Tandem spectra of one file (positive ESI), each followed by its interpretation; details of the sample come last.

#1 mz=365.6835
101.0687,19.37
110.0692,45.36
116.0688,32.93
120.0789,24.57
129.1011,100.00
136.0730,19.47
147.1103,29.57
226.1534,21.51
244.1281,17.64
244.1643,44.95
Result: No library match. No confident formula. By mass alone: 116.0688 C5H10NO2+, 101.0687 C4H9N2O+. Retention 256 s.

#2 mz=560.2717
110.0688,66.70 "C5H8N3+"
120.0790,46.95 "C8H10N+"
129.1010,66.41 "C6H13N2O+"
211.1441,37.70
217.1184,54.35
244.1292,49.63
245.1129,100.00
300.1539,48.78
314.1706,37.55
560.2720,33.01 "precursor"
Result: Best ion formula, uncertain: C27H38N5O8+. This scan alone may not settle the call. Retention 258 s.
Ranked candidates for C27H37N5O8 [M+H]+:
CC(N)C(=O)N1CCCC1C(=O)NC(Cc1ccccc1)C(=O)N1CCCC1C(=O)NC(CCC(=O)O)C(=O)O, p=41%
other, p=59%

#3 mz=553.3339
110.0695,42.92 "C5H8N3+"
129.1023,27.71 "C6H13N2O+"
183.1483,33.69 "C10H19N2O+"
211.1440,51.37
213.1216,22.57 "C10H17N2O3+"
244.1289,100.00
245.1094,22.80
245.1327,21.40
310.1671,21.64 "C10H24N5O6+"
553.3350,46.44 "precursor"
Result: Likely formula C26H44N6O7 ([M+H]+, ion C26H45N6O7+). This scan alone may not settle the call. Retention 250 s.
Ranked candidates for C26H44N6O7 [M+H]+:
CC(C)CC(N)C(=O)N1CCCC1C(=O)NC(C(=O)N1CCCC1C(=O)NC(CCC(N)=O)C(=O)O)C(C)C, p=38%
CCC(C)C(N)C(=O)N1CCCC1C(=O)NC(C(=O)N1CCCC1C(=O)NC(CCC(N)=O)C(=O)O)C(C)C (in silico), p=5%
other, p=57%

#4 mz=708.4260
197.1295,21.52 "C15H17+"
213.1229,66.89
298.1754,43.87
331.1591,19.06
397.2431,57.62
428.2143,100.00
429.2155,18.53
496.3117,87.11
497.3162,21.68
708.4280,35.38 "precursor"
Result: [M+H]+ of C34H57N7O9; a weak lead is CC(C)C(NC(=O)C(NC(=O)C1CCCN1C(=O)C(N)C(C)O)C(C)C)C(=O)NC(C(=O)N1CCCC1C(=O)N1CCCC1C(=O)O)C(C)C or something close to it. Likely class: Polypeptides. Retention 275 s.
Ranked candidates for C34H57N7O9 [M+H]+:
CC(C)C(NC(=O)C(NC(=O)C1CCCN1C(=O)C(N)C(C)O)C(C)C)C(=O)NC(C(=O)N1CCCC1C(=O)N1CCCC1C(=O)O)C(C)C, p=55%
other, p=45%

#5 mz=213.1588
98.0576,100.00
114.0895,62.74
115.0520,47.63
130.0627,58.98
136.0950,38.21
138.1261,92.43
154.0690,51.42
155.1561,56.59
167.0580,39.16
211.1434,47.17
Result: Best ion formula, uncertain: C11H21N2O2+. This scan alone may not settle the call. Retention 271 s.

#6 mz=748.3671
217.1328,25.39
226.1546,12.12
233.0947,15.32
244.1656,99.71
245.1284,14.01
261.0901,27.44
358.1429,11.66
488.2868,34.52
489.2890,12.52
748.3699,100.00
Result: [M+H]+ of C35H53N7O9S; probably CSCCC(NC(=O)C(N)CCC(=O)O)C(=O)N1CCCC1C(=O)NC(Cc1ccccc1)C(=O)N1CCCC1C(=O)NC(CCCCN)C(=O)O or a near isomer. Likely class: Polypeptides. Retention 262 s.
Ranked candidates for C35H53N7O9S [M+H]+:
CSCCC(NC(=O)C(N)CCC(=O)O)C(=O)N1CCCC1C(=O)NC(Cc1ccccc1)C(=O)N1CCCC1C(=O)NC(CCCCN)C(=O)O, p=75%
other, p=25%

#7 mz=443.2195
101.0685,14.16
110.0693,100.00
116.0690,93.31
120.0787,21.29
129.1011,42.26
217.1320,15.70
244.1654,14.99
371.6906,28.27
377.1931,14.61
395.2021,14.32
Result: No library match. No confident formula. By mass alone: 116.0690 C5H10NO2+, 101.0685 C4H9N2O+. Retention 259 s.

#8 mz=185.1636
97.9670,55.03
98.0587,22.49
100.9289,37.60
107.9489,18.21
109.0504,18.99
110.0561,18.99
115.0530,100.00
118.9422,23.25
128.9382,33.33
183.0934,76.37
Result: Best ion formula, uncertain: C10H21N2O+. This scan alone may not settle the call. Some main peaks are unassigned, so the spectrum may be mixed. Retention 267 s.

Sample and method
Species: Xenorhabdus
Instrument: impact
Preparation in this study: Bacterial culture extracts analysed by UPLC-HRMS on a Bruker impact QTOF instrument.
Study: Xenorhabdus Photorhabdus GoetheUni
